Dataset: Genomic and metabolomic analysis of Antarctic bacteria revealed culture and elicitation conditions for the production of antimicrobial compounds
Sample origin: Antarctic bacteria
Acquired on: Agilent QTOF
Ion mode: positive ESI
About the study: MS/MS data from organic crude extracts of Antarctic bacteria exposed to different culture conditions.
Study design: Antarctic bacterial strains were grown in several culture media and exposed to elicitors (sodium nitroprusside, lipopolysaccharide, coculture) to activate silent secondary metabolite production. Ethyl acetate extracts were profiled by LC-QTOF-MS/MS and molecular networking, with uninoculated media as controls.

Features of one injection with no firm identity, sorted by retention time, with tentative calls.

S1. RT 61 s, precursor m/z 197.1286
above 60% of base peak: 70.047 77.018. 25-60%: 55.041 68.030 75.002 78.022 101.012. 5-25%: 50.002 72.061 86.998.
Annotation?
Best ion formula, uncertain: C10H17N2O2+. This scan alone may not settle the call. Much of the strong signal is not assigned to this ion.

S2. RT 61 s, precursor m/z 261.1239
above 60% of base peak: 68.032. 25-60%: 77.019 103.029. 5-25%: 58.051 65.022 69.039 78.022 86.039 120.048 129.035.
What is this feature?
Composition C14H17N2O3+; not identified further. This scan alone may not settle the call. Much of the strong signal is not assigned to this ion.

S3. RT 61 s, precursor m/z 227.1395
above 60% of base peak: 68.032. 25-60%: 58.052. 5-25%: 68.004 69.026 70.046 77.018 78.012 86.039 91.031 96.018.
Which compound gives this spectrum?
Composition C11H19N2O3+; not identified further. This scan alone may not settle the call. Much of the strong signal is not assigned to this ion.

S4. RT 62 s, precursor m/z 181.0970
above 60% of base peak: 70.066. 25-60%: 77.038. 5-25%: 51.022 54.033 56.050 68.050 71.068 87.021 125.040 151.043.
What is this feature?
Best ion formula, uncertain: C9H13N2O2+. (p = 0.82).
Peak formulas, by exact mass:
- 51.022 = C4H3+
- 54.033 = C3H4N+
- 56.050 = C3H6N+
- 68.050 = C4H6N+
- 70.066 = C4H8N+
- 77.038 = C6H5+

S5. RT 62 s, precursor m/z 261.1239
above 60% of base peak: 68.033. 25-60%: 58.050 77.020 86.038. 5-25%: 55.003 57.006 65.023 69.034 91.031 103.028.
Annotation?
Composition C14H17N2O3+; not identified further. This scan alone may not settle the call. Much of the strong signal is not assigned to this ion.

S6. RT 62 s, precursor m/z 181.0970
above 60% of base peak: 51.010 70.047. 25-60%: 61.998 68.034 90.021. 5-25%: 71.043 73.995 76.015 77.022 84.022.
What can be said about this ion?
Best ion formula, uncertain: C9H13N2O2+. This scan alone may not settle the call. Much of the strong signal is not assigned to this ion.

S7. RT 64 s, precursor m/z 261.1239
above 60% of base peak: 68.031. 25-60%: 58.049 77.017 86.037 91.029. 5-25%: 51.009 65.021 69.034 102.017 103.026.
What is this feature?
Composition C14H17N2O3+; not identified further. This scan alone may not settle the call. Much of the strong signal is not assigned to this ion.

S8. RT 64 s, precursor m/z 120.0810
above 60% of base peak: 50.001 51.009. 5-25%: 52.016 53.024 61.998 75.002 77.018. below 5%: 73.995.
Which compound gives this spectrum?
Composition C8H10N+; not identified further. This scan alone may not settle the call. Much of the strong signal is not assigned to this ion.

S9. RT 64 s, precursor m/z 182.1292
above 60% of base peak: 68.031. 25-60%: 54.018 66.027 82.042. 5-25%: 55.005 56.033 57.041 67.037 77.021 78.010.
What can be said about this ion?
Best ion formula, uncertain: C9H16N3O+. This scan alone may not settle the call. Much of the strong signal is not assigned to this ion.

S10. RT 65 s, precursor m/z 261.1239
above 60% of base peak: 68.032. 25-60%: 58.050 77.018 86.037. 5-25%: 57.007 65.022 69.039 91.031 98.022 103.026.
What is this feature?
Best ion formula, uncertain: C14H17N2O3+. This scan alone may not settle the call. Much of the strong signal is not assigned to this ion.

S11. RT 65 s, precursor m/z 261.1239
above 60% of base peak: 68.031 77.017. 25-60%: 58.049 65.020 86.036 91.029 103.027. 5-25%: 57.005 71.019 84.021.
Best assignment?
Best ion formula, uncertain: C14H17N2O3+. This scan alone may not settle the call. Much of the strong signal is not assigned to this ion.

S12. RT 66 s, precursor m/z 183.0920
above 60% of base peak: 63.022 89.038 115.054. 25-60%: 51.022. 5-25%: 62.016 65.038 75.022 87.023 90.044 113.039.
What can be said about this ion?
[M+H]+ of C12H10N2; best candidate, uncertain: Harman, Cc1nccc2c1[nH]c1ccccc12. (p = 0.53).
Peak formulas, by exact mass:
- 51.022 = C4H3+
- 63.022 = C5H3+
- 65.038 = C5H5+
- 89.038 = C7H5+
- 113.039 = C9H5+
- 115.054 = C9H7+
Ranked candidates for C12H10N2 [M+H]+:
- Harman, Cc1nccc2c1[nH]c1ccccc12 0.53
- Marinoquinoline A, Cc1nc2ccccc2c2cc[nH]c12 0.03
- none of these 0.44

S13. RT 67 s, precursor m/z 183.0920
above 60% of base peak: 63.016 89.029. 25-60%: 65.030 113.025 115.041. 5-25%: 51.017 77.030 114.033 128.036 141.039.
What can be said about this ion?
Best ion formula, uncertain: C12H11N2+. This scan alone may not settle the call. Much of the strong signal is not assigned to this ion.

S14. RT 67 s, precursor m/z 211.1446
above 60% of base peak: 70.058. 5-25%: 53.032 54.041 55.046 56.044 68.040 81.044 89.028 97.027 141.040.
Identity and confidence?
Composition C11H19N2O2+; not identified further. This scan alone may not settle the call. Much of the strong signal is not assigned to this ion.

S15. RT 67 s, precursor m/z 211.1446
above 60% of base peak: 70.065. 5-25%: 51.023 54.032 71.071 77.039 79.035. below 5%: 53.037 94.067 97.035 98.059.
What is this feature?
[M+H]+ of C11H18N2O2; a weak lead is Cyclo(proline-leucine), CC(C)CC1NC(=O)C2CCCN2C1=O or something close to it. Likely class: Carboxylic acids and derivatives. (p = 0.51).
Peak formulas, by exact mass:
- 51.023 = C4H3+
- 54.032 = C3H4N+
- 70.065 = C4H8N+
- 77.039 = C6H5+
Ranked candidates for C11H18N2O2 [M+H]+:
- Cyclo(proline-leucine), CC(C)CC1NC(=O)C2CCCN2C1=O 0.51
- none of these 0.49

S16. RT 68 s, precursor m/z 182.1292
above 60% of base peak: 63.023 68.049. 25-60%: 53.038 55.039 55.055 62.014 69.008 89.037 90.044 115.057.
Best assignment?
Best ion formula, uncertain: C9H16N3O+. (p = 0.60).
Peak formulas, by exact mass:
- 53.038 = C4H5+
- 55.055 = C4H7+
- 63.023 = C5H3+
- 68.049 = C4H6N+
- 69.008 = C2HN2O+
- 89.037 = C7H5+

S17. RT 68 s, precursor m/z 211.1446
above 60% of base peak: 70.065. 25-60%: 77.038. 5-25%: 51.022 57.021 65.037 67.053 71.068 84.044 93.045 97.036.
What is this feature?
[M+H]+ of C11H18N2O2; a weak lead is Cyclo(proline-leucine), CC(C)CC1NC(=O)C2CCCN2C1=O or something close to it. Likely class: Carboxylic acids and derivatives. (p = 0.50).
Peak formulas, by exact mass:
- 51.022 = C4H3+
- 65.037 = C5H5+
- 67.053 = C5H7+
- 70.065 = C4H8N+
- 77.038 = C6H5+
- 84.044 = C4H6NO+
- 93.045 = C5H5N2+
Ranked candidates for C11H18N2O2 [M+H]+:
- Cyclo(proline-leucine), CC(C)CC1NC(=O)C2CCCN2C1=O 0.50
- none of these 0.50

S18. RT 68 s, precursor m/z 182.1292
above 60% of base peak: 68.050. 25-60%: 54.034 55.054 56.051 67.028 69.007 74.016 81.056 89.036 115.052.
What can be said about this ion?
Ion C9H16N3O+, likely [M+H]+ of C9H15N3O; structure open. This scan alone may not settle the call. (p = 0.71).
Peak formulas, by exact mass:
- 54.034 = C3H4N+
- 55.054 = C4H7+
- 56.051 = C3H6N+
- 67.028 = C3H3N2+
- 68.050 = C4H6N+
- 69.007 = C2HN2O+

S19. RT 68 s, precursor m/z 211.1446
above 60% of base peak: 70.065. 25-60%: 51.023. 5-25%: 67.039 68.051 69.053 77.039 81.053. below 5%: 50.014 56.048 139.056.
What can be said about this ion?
[M+H]+ of C11H18N2O2; a weak lead is Cyclo(proline-leucine), CC(C)CC1NC(=O)C2CCCN2C1=O or something close to it. Likely class: Carboxylic acids and derivatives. (p = 0.50).
Peak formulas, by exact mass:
- 51.023 = C4H3+
- 56.048 = C3H6N+
- 68.051 = C4H6N+
- 70.065 = C4H8N+
- 77.039 = C6H5+
Ranked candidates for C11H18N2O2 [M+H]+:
- Cyclo(proline-leucine), CC(C)CC1NC(=O)C2CCCN2C1=O 0.50
- none of these 0.50

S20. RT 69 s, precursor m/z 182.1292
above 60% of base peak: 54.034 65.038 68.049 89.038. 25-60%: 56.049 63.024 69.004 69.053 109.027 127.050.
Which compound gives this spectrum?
Best ion formula, uncertain: C9H16N3O+. (p = 0.60).
Peak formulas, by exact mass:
- 54.034 = C3H4N+
- 56.049 = C3H6N+
- 63.024 = C5H3+
- 65.038 = C5H5+
- 68.049 = C4H6N+
- 89.038 = C7H5+

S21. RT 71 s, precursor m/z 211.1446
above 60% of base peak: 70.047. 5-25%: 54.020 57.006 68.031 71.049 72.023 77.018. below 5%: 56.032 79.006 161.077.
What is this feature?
Best ion formula, uncertain: C11H19N2O2+. Much of the strong signal is not assigned to this ion.

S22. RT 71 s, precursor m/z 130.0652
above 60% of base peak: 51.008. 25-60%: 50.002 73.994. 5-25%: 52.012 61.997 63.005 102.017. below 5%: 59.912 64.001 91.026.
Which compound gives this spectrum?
Composition C9H8N+; not identified further. This scan alone may not settle the call. Much of the strong signal is not assigned to this ion.

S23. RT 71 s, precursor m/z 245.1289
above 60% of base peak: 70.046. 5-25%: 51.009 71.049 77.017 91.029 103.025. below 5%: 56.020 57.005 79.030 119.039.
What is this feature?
Best ion formula, uncertain: C14H17N2O2+. This scan alone may not settle the call. Much of the strong signal is not assigned to this ion.

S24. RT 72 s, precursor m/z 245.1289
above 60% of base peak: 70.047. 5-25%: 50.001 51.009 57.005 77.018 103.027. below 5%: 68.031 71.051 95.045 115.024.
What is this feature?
Best ion formula, uncertain: C14H17N2O2+. This scan alone may not settle the call. Much of the strong signal is not assigned to this ion.

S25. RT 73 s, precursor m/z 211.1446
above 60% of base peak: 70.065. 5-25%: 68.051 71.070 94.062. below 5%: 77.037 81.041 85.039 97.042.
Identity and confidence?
[M+H]+ of C11H18N2O2; a weak lead is Cyclo(proline-leucine), CC(C)CC1NC(=O)C2CCCN2C1=O or something close to it. Likely class: Carboxylic acids and derivatives. (p = 0.51).
Peak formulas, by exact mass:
- 68.051 = C4H6N+
- 70.065 = C4H8N+
Ranked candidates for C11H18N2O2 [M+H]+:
- Cyclo(proline-leucine), CC(C)CC1NC(=O)C2CCCN2C1=O 0.51
- none of these 0.49

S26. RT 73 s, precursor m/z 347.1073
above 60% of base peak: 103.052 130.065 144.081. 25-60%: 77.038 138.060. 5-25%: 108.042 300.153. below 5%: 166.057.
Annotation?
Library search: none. Formula: undetermined. Fragments with one fitting formula: 144.081 C10H10N+, 130.065 C9H8N+. Commonly read as 130.065 (indole methylene), though other structures fit.

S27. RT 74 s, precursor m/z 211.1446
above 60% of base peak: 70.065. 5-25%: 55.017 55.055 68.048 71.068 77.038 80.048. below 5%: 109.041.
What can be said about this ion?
[M+H]+ of C11H18N2O2; a weak lead is Cyclo(proline-leucine), CC(C)CC1NC(=O)C2CCCN2C1=O or something close to it. Likely class: Carboxylic acids and derivatives. (p = 0.51).
Peak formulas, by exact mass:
- 55.017 = C3H3O+
- 55.055 = C4H7+
- 68.048 = C4H6N+
- 70.065 = C4H8N+
- 77.038 = C6H5+
- 80.048 = C5H6N+
- 109.041 = C5H5N2O+
Ranked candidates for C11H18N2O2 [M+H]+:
- Cyclo(proline-leucine), CC(C)CC1NC(=O)C2CCCN2C1=O 0.51
- none of these 0.49

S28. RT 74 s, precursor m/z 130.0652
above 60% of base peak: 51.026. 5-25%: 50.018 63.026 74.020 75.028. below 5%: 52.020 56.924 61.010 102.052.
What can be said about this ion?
Composition C9H8N+; not identified further. This scan alone may not settle the call. Much of the strong signal is not assigned to this ion.

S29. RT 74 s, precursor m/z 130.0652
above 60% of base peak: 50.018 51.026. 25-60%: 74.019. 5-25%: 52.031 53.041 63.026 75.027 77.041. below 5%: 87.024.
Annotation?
Composition C9H8N+; not identified further. This scan alone may not settle the call. Much of the strong signal is not assigned to this ion.

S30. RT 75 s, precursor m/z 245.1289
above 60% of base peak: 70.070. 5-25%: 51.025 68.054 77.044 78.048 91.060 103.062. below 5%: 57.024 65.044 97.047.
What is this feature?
Ion C14H17N2O2+, likely [M+H]+ of C14H16N2O2; structure open. Much of the strong signal is not assigned to this ion.
